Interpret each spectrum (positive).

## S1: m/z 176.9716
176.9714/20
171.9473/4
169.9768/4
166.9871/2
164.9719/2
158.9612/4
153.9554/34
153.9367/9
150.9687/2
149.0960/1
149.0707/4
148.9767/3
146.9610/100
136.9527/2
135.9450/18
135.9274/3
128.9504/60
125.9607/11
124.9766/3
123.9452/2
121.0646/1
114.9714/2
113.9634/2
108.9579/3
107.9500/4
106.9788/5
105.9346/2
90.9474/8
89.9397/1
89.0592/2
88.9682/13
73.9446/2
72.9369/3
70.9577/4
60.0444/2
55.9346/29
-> Reads as inorganic or metal-containing ion. Confidence 0.80. Retention 157 s.

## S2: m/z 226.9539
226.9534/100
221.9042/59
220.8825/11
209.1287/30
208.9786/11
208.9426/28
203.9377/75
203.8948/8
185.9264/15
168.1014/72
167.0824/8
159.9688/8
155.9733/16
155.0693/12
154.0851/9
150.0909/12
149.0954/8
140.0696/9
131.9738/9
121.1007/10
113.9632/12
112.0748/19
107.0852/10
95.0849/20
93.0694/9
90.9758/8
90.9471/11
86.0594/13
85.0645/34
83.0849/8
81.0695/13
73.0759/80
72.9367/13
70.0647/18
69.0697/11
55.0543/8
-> Likely iron adduct ion: FeC3H9NO5S+. This scan alone may not settle the call. Confidence 0.76. Retention 151 s.

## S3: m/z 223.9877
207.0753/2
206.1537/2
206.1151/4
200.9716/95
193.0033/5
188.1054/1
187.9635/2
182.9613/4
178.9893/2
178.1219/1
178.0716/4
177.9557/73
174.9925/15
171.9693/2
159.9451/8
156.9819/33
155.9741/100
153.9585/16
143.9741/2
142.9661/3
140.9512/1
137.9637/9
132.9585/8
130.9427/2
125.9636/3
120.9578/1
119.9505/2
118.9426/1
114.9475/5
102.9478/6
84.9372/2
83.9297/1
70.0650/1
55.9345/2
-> Reads as inorganic or metal-containing ion. Confidence 0.80. Retention 152 s.

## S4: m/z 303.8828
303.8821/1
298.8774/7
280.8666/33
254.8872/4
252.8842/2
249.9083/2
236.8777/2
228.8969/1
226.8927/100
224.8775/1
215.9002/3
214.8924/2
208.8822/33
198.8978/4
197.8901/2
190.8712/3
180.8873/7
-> Reads as inorganic or metal-containing ion. Confidence 0.80. Retention 153 s.

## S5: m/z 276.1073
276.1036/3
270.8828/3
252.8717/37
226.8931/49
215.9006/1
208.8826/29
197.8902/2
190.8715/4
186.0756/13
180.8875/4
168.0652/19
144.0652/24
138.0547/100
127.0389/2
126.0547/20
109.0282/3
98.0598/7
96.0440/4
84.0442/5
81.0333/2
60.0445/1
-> [M+H-H2O]+ of C11H19NO8, probably N-Acetylmuramic Acid, CC(=O)NC1C(O)OC(CO)C(O)C1OC(C)C(=O)O. Class: Organooxygen compounds. This scan alone may not settle the call. Confidence 0.72. Retention 156 s.
Chance of each structure: N-Acetylmuramic Acid, CC(=O)NC1C(O)OC(CO)C(O)C1OC(C)C(=O)O as [M+H-H2O]+, p=72% | CC(O)=NC1C2OCC(O2)C(O)C1OC(C)C(=O)O as [M+H]+, p=12% | something else, p=16%

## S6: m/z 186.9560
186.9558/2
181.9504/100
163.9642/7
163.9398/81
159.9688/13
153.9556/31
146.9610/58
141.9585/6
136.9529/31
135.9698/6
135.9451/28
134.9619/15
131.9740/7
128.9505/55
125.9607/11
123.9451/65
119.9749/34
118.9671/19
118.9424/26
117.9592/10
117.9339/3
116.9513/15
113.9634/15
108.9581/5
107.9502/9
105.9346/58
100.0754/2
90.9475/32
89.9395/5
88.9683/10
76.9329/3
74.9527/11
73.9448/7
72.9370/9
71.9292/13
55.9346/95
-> Reads as inorganic or metal-containing ion. Confidence 0.80. Retention 157 s.

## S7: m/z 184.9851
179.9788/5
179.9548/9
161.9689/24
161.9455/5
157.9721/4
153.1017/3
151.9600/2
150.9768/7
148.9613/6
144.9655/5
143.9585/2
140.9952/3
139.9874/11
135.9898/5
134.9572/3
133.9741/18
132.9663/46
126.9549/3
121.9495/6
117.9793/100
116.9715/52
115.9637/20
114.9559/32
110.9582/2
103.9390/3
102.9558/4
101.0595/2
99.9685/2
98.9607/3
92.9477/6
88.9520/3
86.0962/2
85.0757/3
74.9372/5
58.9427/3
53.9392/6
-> Reads as inorganic or metal-containing ion. Confidence 0.80. Retention 153 s.

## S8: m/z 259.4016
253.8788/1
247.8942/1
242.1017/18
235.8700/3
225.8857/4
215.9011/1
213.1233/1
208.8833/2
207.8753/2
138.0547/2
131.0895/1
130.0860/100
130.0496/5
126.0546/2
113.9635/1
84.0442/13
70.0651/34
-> Reads as inorganic or metal-containing ion. This scan alone may not settle the call. Confidence 0.78. Retention 157 s.

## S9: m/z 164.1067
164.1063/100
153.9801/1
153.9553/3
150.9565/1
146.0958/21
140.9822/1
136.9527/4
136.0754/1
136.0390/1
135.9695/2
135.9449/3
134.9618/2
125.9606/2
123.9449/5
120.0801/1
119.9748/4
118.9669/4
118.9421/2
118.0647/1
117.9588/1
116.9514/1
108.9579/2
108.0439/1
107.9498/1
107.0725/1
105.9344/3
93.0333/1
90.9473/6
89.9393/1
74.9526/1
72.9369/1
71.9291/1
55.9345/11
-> Reads as inorganic or metal-containing ion. Confidence 0.80. Retention 152 s.

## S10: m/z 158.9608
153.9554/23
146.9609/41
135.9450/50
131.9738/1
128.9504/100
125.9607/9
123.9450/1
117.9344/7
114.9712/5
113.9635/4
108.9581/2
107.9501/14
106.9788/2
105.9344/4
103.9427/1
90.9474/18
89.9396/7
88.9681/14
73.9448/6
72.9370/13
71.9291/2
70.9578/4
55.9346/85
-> Reads as inorganic or metal-containing ion. Confidence 0.80. Retention 155 s.

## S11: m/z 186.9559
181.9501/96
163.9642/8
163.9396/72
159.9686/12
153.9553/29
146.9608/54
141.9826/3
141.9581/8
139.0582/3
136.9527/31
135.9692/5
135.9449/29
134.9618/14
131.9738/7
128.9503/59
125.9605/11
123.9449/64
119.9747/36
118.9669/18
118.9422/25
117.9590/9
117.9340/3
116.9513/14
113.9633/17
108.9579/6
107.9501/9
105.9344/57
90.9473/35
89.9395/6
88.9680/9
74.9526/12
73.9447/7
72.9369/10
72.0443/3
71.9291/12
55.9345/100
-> Reads as inorganic or metal-containing ion. Confidence 0.80. Retention 152 s.

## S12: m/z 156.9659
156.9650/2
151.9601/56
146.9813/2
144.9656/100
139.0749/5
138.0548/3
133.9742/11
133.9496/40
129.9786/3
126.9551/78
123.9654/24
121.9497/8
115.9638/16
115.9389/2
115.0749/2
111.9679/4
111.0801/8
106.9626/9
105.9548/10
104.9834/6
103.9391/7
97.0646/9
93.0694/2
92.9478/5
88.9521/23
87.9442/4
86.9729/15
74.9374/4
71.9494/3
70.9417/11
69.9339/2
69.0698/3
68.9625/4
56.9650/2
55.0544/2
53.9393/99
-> Reads as inorganic or metal-containing ion. Confidence 0.80. Retention 156 s.

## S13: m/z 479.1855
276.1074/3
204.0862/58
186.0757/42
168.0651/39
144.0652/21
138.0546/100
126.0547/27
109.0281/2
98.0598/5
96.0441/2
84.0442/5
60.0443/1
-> [M+H-H2O]+ of C19H32N2O13; probably (NAG)(NAM)-None, CC(=O)NC1C(OC2C(CO)OC(O)C(NC(C)=O)C2OC(C)C(=O)O)OC(CO)C(O)C1O or a near isomer. Class: Organooxygen compounds. Confidence 0.82. Retention 155 s.
Chance of each structure: (NAG)(NAM)-None, CC(=O)NC1C(OC2C(CO)OC(O)C(NC(C)=O)C2OC(C)C(=O)O)OC(CO)C(O)C1O as [M+H-H2O]+, p=48% | (NAG)(anNAM)-None, CC(=O)NC1C(OC2C3COC(O3)C(NC(C)=O)C2OC(C)C(=O)O)OC(CO)C(O)C1O as [M+H]+, p=7% | beta-MurNAc-(1->4)-GlcpNAc, CC(=O)NC1C(O)OC(CO)C(OC2OC(CO)C(O)C(OC(C)C(=O)O)C2NC(C)=O)C1O as [M+H-H2O]+, p=7% | CC(=O)NC1C(OC(=O)C(C)OC2C(O)C(CO)OC(O)C2NC(C)=O)OC(CO)C(O)C1O as [M+H-H2O]+, p=3% | something else, p=35%

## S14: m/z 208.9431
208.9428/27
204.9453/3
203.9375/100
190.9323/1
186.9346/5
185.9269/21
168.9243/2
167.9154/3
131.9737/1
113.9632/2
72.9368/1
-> Reads as inorganic or metal-containing ion. Confidence 0.80. Retention 154 s.

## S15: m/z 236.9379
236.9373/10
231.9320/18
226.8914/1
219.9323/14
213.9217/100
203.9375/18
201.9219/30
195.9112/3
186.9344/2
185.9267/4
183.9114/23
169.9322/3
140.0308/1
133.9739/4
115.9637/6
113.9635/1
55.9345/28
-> Reads as inorganic or metal-containing ion. Confidence 0.80. Retention 155 s.

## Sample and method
Source given for the study: environmental samples
Sample: material: algae extract; extract: PPL solid-phase extraction; method: laboratory 16
Dataset: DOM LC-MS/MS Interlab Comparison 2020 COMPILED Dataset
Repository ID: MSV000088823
